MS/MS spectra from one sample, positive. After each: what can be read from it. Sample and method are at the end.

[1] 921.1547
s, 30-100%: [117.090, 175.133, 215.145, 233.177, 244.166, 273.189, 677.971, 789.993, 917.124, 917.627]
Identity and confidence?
Not annotated. RT 571 s.

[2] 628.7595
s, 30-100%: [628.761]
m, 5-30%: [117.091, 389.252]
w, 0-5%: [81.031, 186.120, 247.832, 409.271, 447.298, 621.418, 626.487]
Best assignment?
Likely inorganic or metal-containing ion. A better scan would help confirm this. Estimated probability 0.74. RT 570 s.

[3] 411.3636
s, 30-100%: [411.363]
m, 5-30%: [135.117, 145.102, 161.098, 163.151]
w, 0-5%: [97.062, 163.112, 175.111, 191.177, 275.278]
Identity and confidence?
Ion formula C29H47O+; adduct and structure open. A better scan would help confirm this. RT 578 s.

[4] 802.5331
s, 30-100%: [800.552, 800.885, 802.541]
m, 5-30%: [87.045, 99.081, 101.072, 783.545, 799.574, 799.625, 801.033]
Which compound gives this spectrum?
Fragments with one fitting formula: 99.081 C6H11O+, 87.045 C4H7O2+. RT 604 s.

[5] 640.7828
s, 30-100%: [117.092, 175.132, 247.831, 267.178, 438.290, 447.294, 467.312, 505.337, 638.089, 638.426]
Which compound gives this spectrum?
Fragments with one fitting formula: 117.092 C6H13O2+. RT 585 s.

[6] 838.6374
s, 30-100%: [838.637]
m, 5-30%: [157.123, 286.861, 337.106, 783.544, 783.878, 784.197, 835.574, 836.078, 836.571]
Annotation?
Ion formula C46H89NNaO10+; adduct and structure open. Another ion of the same compound would help confirm this. RT 593 s.

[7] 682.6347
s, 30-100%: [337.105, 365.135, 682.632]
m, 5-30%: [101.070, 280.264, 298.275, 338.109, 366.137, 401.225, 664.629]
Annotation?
Ion formula C42H84NO5+; adduct and structure open. A better scan would help confirm this. RT 583 s.

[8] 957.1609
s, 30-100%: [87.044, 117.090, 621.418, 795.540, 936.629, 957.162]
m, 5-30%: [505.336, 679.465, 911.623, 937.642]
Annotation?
Fragments with one fitting formula: 87.044 C4H7O2+. RT 592 s.

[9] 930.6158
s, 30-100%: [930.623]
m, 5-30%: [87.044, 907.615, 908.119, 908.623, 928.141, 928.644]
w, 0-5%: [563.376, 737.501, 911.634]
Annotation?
Fragments with one fitting formula: 87.044 C4H7O2+. RT 582 s.

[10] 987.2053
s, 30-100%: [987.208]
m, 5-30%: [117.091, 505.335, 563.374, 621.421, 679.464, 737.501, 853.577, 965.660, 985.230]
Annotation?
Fragments with one fitting formula: 117.091 C6H13O2+. RT 604 s.

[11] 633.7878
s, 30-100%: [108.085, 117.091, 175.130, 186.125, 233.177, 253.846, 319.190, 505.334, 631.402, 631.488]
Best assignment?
Unknown. RT 587 s.

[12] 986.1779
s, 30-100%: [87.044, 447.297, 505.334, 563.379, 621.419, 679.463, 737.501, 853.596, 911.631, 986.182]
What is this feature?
Fragments with one fitting formula: 87.044 C4H7O2+. RT 603 s.

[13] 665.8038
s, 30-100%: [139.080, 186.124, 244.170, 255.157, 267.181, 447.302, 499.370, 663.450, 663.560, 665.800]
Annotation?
Likely inorganic or metal-containing ion. A better scan would help confirm this. Estimated probability 0.78. RT 593 s.

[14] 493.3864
s, 30-100%: [493.384 [precursor]]
m, 5-30%: [381.262 [C20H38NaO5+ loss of C8H16]]
w, 0-5%: [107.087, 148.053, 212.191, 283.163, 323.012, 325.111, 382.273, 490.374]
Annotation?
Likely formula C28H54O5 ([M+Na]+, ion C28H54NaO5+). A better scan would help confirm this. Estimated probability 0.78. RT 569 s.
Chance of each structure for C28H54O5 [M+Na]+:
2-ethylhexyl 6-[6-(2-ethylhexoxy)-6-oxohexoxy]hexanoate, CCCCC(CC)COC(=O)CCCCCOCCCCCC(=O)OCC(CC)CCCC (0.17)
none of these (0.83)

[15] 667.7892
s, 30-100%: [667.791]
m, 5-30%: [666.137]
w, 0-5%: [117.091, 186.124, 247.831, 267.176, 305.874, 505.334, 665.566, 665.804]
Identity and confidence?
Likely inorganic or metal-containing ion. A better scan would help confirm this. Estimated probability 0.78. RT 601 s.

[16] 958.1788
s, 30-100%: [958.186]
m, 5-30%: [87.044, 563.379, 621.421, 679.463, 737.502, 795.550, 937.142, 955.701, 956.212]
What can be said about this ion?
Fragments with one fitting formula: 87.044 C4H7O2+. RT 590 s.

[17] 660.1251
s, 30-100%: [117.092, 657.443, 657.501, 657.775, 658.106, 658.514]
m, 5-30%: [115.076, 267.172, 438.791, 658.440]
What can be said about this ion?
Fragments with one fitting formula: 117.092 C6H13O2+, 115.076 C6H11O2+. RT 594 s.

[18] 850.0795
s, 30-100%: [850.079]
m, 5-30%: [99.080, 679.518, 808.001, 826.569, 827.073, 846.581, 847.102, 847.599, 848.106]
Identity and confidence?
Unassigned. RT 588 s.

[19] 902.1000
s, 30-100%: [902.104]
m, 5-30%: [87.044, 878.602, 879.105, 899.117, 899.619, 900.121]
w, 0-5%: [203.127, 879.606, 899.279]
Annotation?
Fragments with one fitting formula: 87.044 C4H7O2+. RT 571 s.

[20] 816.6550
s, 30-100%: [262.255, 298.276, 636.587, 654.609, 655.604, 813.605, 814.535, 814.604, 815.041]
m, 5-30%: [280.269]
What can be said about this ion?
Tentative composition C46H90NO10+. A better scan would help confirm this. RT 593 s.

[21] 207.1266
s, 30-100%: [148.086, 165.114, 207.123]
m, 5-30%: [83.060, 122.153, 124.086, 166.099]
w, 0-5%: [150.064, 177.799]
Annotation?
Unassigned. RT 576 s.

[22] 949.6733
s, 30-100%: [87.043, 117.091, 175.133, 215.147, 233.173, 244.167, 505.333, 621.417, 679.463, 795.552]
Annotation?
Fragments with one fitting formula: 87.043 C4H7O2+. RT 590 s.

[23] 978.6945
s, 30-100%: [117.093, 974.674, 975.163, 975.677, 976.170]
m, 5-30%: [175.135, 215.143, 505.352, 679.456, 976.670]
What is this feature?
Not annotated. RT 598 s.

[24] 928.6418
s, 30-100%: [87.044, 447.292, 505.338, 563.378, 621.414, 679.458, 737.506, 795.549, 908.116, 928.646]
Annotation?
Fragments with one fitting formula: 87.044 C4H7O2+. RT 578 s.

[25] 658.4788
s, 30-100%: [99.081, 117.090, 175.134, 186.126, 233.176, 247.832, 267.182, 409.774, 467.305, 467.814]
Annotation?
Fragments with one fitting formula: 99.081 C6H11O+. RT 599 s.

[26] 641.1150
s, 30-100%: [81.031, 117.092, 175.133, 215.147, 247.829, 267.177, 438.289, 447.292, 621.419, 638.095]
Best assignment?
Tentative composition C30H25O16+. A better scan would help confirm this. Much of the strong signal is not assigned to this ion. RT 586 s.

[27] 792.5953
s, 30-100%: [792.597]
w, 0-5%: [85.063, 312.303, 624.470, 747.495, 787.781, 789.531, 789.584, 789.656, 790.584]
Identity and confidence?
Ion formula C44H83NNaO9+; adduct and structure open. Another ion of the same compound would help confirm this. RT 579 s.

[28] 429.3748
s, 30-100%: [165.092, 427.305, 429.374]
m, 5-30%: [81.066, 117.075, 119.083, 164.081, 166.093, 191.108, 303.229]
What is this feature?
Ion formula C29H49O2+; adduct and structure open. A better scan would help confirm this. RT 580 s.

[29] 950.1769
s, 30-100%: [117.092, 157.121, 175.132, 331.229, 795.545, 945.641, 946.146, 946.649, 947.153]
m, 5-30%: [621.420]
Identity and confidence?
Fragments with one fitting formula: 117.092 C6H13O2+. RT 584 s.

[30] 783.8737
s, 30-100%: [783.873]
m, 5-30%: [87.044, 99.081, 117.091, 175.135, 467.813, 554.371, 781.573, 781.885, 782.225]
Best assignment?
Fragments with one fitting formula: 117.091 C6H13O2+, 99.081 C6H11O+, 87.044 C4H7O2+. RT 597 s.

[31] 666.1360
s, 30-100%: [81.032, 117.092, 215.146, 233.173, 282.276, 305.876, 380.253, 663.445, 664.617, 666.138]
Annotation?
Tentative composition C21H30N7O14P2+. A better scan would help confirm this. RT 594 s.

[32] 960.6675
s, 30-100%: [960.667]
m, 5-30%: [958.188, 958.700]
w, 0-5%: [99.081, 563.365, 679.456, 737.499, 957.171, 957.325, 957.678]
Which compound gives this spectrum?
Fragments with one fitting formula: 99.081 C6H11O+. RT 581 s.

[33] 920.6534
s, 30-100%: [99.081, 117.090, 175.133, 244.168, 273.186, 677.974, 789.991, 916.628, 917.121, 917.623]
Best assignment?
Fragments with one fitting formula: 99.081 C6H11O+. RT 570 s.

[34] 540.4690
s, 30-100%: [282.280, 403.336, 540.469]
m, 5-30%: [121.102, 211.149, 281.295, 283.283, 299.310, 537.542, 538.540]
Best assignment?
Fragments with one fitting formula: 121.102 C9H13+. RT 570 s.

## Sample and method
Species: Homo sapiens
Instrument: maXis
Material: feces
Dataset: Danone fermentation study
